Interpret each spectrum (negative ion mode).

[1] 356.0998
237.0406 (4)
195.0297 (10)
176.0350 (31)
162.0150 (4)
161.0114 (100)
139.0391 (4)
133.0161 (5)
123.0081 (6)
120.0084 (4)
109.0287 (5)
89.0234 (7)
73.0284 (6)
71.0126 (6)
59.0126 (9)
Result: Formula: undetermined. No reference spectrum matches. Collision energy 27.5.

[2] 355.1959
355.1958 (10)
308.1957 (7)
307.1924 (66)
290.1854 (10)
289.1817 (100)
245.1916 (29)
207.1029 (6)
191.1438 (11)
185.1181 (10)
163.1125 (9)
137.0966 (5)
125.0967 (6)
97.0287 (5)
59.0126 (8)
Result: Losses from the precursor: CH4S to 307.1924. Tentative formulas, best first: C19H31O4S- (49% of fragment height). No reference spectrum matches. Collision energy 27.5.

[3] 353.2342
353.2336 (100) = precursor
338.2395 (9)
322.2112 (11)
321.2077 (95) = C19H29O4- (CH4O lost)
289.1821 (66) = C18H25O3- (C2H8O2 lost)
245.1917 (22) = C17H25O-
191.1439 (16) = C13H19O-
191.0559 (8)
163.1120 (14)
151.1129 (16) = C10H15O-
125.0966 (15) = C8H13O-
109.0651 (8)
59.0126 (24)
57.0333 (8)
Result: Ion formula probably C20H33O5-. Confidence 0.80. Collision energy 27.5.

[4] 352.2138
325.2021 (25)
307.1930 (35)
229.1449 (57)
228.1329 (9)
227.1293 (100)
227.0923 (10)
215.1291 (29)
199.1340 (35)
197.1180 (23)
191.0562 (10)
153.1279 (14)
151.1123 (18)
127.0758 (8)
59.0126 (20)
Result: Losses from the precursor: CH3NO to 307.1930. Tentative formulas, best first: C19H30NO5- (51% of fragment height). Under C19H30NO5-: main product ions: 325.2021 C18H29O5-, 307.1930 C18H27O4-, 229.1449 C12H21O4-, 227.1293 C12H19O4-, 227.0923 C11H15O5-, 215.1291 C11H19O4-, 199.1340 C11H19O3-, 197.1180 C11H17O3-, 153.1279 C10H17O-, 151.1123 C10H15O-, 127.0758 C7H11O2-. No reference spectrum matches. Collision energy 27.5.

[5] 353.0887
353.0887 (14) = precursor
192.0595 (5)
191.0560 (100) = C7H11O6-
179.0348 (46) = C9H7O4-
173.0455 (3)
161.0238 (3)
136.0482 (3)
135.0446 (77) = C8H7O2-
134.0368 (8)
93.0336 (5)
85.0285 (11)
Result: Ion formula probably C16H17O9-. This spectrum alone may not be enough to confirm it. Confidence 0.52. Collision energy 27.5.
Chance of each structure for C16H18O9 [M-H]-: Chlorogenic Acid, O=C(C=Cc1ccc(O)c(O)c1)OC1CC(O)(C(=O)O)CC(O)C1O: 0.35 | not listed: 0.65

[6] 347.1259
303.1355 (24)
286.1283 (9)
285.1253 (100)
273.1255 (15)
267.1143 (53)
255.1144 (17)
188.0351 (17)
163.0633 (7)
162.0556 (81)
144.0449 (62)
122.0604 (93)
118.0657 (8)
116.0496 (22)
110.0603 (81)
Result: Losses from the precursor: CO2 to 303.1355, C2H2O3 to 273.1255. Formula: undetermined. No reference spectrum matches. Collision energy 27.5.

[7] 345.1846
310.2125 (6)
309.2083 (81) = C18H29O4- (HCl lost)
299.1669 (6)
292.2006 (13)
291.1974 (100) = C18H27O3- (H3ClO lost)
290.9707 (8)
248.9619 (7)
247.2064 (19) = C17H27O- (CH3ClO3 lost)
165.1280 (12) = C11H17O-
121.0286 (8)
61.9872 (5)
59.0126 (20)
Result: C18H30ClO4-; most likely C18H30O4 as [M+Cl]-. No structure assigned. Confidence 0.90. Collision energy 27.5.

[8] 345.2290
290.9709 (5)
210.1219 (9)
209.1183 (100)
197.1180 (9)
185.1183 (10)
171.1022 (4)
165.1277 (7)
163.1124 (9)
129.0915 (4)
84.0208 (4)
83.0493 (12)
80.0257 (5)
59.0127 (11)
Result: Tentative formulas, best first: C18H33O6- (9% of fragment height). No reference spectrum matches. Collision energy 27.5.

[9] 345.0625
345.0625 (83) = precursor
331.0428 (8)
330.0389 (100) = C16H10O8-•
316.0192 (7)
315.0156 (87)
288.0243 (4)
287.0206 (74)
285.0413 (5) = C15H9O6- (C2H4O2 lost)
271.0258 (3)
259.0252 (8) = C13H7O6- (C4H6O2 lost)
243.0305 (5) = C13H7O5-
215.0356 (3)
Result: [M-H]- of C17H14O8; a weak lead is Axillarin, COc1c(O)cc2oc(-c3ccc(O)c(O)c3)c(OC)c(=O)c2c1O or something close to it. Confidence 0.66. Collision energy 27.5.

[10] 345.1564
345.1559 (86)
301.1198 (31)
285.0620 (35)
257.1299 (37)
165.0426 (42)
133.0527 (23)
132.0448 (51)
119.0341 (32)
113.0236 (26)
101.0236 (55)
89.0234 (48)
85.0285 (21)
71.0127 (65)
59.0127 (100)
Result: Fragments with one fitting formula: 133.0527 C6H5N4-. Tentative formulas, best first: C17H21N4O4- (79% of fragment height). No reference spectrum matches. Collision energy 27.5.

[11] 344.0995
284.0784 (23) = C12H14NO7- (C2H4O2 lost)
254.0674 (14) = C11H12NO6- (C3H6O3 lost)
224.0566 (38) = C10H10NO5-
206.0459 (38) = C10H8NO4-
182.0457 (15) = C8H8NO4-
180.0663 (13) = C9H10NO3-
164.0349 (61) = C8H6NO3-
138.0555 (100) = C7H8NO2-
136.0398 (11) = C7H6NO2-
123.0318 (15)
110.0239 (15)
89.0235 (12)
71.0127 (16)
59.0127 (17)
Result: Ion formula probably C14H18NO9-. Confidence 0.87. Collision energy 27.5.

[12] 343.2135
307.1926 (26) = C18H27O4- (2 H2O lost)
209.1183 (100) = C12H17O3-
207.1028 (6)
199.0973 (12) = C10H15O4-
193.1232 (6) = C12H17O2-
171.1023 (19) = C9H15O3-
155.1072 (7) = C9H15O2-
141.0916 (7) = C8H13O2-
137.0238 (11) = C7H5O3-
121.0289 (6) = C7H5O2-
115.0757 (11) = C6H11O2-
99.0811 (8) = C6H11O-
83.0492 (9)
59.0128 (9)
Result: [M-H]- of C18H32O6; a weak lead is delta14-10-PhytoF, CCC(O)C=CC1OC(C(O)CCCCCCCC(=O)O)CC1O or something close to it. Class: Fatty Acyls. Confidence 0.55. Collision energy 27.5.
Chance of each structure for C18H32O6 [M-H]-: delta14-10-PhytoF, CCC(O)C=CC1OC(C(O)CCCCCCCC(=O)O)CC1O: 0.33 | FA 18:2+4O, CCC(O)C1CC(O)C(C=CC(O)CCCCCCCC(=O)O)O1: 0.06 | delta10-13-PhytoF, CCC1OC(C(O)C=CC(O)CCCCCCCC(=O)O)CC1O: 0.05 | delta14-9-PhytoF, CCC(O)C=CC(O)C1CC(O)C(CCCCCCCC(=O)O)O1: 0.04 | not listed: 0.52

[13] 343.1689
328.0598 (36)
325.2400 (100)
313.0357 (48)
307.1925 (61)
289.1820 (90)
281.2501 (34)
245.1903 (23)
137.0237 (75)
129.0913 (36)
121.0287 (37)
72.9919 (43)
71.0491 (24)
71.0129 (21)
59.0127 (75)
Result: Losses from the precursor: HCl to 307.1925. Formula: undetermined. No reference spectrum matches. Collision energy 27.5.

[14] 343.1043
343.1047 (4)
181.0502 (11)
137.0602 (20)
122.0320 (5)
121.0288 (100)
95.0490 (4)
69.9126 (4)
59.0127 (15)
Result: Tentative formulas, best first: C16H15N4O5- (86% of fragment height). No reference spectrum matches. Collision energy 27.5.

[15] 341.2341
341.2341 (100) = precursor
243.1605 (8) = C13H23O4- (C6H10O lost)
226.1537 (1)
225.1497 (19) = C13H21O3-
211.1340 (3) = C12H19O3-
193.1233 (14) = C12H17O2-
171.1023 (8) = C9H15O3-
137.0963 (1)
125.0963 (1)
97.0650 (10)
84.0208 (2)
83.0493 (1)
69.0334 (2)
59.0127 (2)
Result: Tentatively the lipid FA 18:2;O3 methyl ester (C19H34O5, [M-H]-). Confidence 0.57. Collision energy 27.5.

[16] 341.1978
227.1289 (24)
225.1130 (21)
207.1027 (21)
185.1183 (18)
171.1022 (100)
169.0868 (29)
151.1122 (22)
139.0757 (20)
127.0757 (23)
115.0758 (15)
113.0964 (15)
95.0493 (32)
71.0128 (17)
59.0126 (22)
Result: Formula: undetermined. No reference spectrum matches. Collision energy 27.5.

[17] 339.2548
339.2549 (100) = precursor
322.2474 (2)
321.2436 (16) = C20H33O3- (H2O lost)
239.1654 (25) = C14H23O3-
227.1655 (5) = C13H23O3-
225.1498 (17) = C13H21O3-
221.1543 (3) = C14H21O2-
211.1705 (2) = C13H23O2-
209.1544 (6) = C13H21O2-
197.1547 (3) = C12H21O2-
129.0914 (8) = C7H13O2-
113.0963 (4)
99.0805 (4)
59.0126 (7)
Result: C20H35O4-; most likely C20H36O4 as [M-H]-. No structure assigned. Confidence 0.99. Collision energy 27.5.

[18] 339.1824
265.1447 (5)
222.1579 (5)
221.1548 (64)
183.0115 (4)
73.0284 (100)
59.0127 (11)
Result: Tentative formulas, best first: C19H23N4O2- (64% of fragment height). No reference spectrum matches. Collision energy 27.5.

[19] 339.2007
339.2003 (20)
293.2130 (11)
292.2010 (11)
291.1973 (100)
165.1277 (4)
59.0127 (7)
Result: Losses from the precursor: CH4S to 291.1973. Tentative formulas, best first: C19H31O3S- (55% of fragment height). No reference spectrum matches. Collision energy 27.5.

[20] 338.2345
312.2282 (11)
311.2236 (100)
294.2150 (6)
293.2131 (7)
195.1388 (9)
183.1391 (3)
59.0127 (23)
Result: Losses from the precursor: HCN to 311.2236. Tentative formulas, best first: C19H32NO4- (49% of fragment height). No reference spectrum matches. Collision energy 27.5.

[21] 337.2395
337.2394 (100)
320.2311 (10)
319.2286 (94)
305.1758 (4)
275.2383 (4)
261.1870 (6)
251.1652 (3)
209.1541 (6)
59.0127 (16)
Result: Losses from the precursor: H2O to 319.2286. Tentative formulas, best first: C20H33O4- (42% of fragment height). Under C20H33O4-: main product ions: 319.2286 C20H31O3-, 261.1870 C17H25O2-. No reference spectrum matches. Collision energy 27.5.

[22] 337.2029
337.2039 (5) = precursor
306.1808 (13)
305.1767 (100) = C18H25O4- (CH4O lost)
287.1655 (21) = C18H23O3- (CH6O2 lost)
277.0932 (4)
261.1866 (7) = C17H25O2- (C2H4O3 lost)
243.1759 (23) = C17H23O- (C2H6O4 lost)
239.0928 (5) = C12H15O5- (C7H14 lost)
225.1493 (7) = C13H21O3-
189.1286 (6) = C13H17O-
153.0917 (5) = C9H13O2-
111.0808 (4)
99.0444 (4) = C5H7O2-
59.0127 (24)
Result: Ion formula probably C19H29O5-. Confidence 0.51. Collision energy 27.5.

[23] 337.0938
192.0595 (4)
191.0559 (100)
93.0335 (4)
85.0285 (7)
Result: Formula: undetermined. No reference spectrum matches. Collision energy 27.5.

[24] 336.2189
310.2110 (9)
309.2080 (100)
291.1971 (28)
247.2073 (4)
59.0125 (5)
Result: Losses from the precursor: HCN to 309.2080, CH3NO to 291.1971. Tentative formulas, best first: C19H30NO4- (61% of fragment height). Top candidate: [M-H]- of C19H31NO4. Under C19H30NO4-: fragment formulas: 309.2080 C18H29O4-, 291.1971 C18H27O3-. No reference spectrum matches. Collision energy 27.5.

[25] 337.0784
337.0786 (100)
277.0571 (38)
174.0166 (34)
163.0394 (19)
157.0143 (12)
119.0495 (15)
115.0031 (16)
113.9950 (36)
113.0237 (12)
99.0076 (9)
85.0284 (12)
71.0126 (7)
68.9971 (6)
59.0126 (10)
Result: Ion formula probably C12H17O11-. This spectrum alone may not be enough to confirm it. Collision energy 27.5.

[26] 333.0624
333.0623 (51) = precursor
319.0466 (46) = C15H11O8- (CH2 lost)
301.0361 (100) = C15H9O7- (CH4O lost)
257.0461 (11) = C14H9O5- (C2H4O3 lost)
229.0511 (15) = C13H9O4-
201.0556 (44) = C12H9O3-
167.0345 (43) = C8H7O4-
166.0268 (16) = C8H6O4-•
153.0188 (60) = C7H5O4-
151.0395 (19) = C8H7O3-
135.0081 (77)
123.0082 (10)
91.0179 (82)
61.9872 (16)
Result: Ion formula probably C16H13O8-. Confidence 0.89. Collision energy 27.5.

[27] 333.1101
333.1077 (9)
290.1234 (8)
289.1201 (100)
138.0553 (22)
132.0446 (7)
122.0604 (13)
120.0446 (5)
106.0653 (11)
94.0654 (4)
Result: Losses from the precursor: CO2 to 289.1201. Formula: undetermined. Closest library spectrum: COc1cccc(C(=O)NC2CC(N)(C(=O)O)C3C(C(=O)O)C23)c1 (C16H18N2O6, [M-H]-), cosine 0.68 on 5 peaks; too weak to name it. Collision energy 27.5.

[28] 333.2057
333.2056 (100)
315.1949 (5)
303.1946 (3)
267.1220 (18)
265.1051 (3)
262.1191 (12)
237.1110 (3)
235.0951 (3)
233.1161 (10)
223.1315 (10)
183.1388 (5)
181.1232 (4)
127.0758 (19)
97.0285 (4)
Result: Losses from the precursor: H2O to 315.1949, CH2O to 303.1946. Formula: undetermined. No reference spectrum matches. Collision energy 27.5.

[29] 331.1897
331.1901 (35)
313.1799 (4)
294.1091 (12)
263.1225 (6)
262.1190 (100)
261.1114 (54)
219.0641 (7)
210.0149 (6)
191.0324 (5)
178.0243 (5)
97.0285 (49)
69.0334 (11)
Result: Formula: undetermined. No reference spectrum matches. Collision energy 27.5.

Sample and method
Organism listed for the study: Macadamia ternifolia
MS platform: Q Exactive
Data set: Reference metabolome of Macadamia ternifolia, several tissues, redundant spectra removed
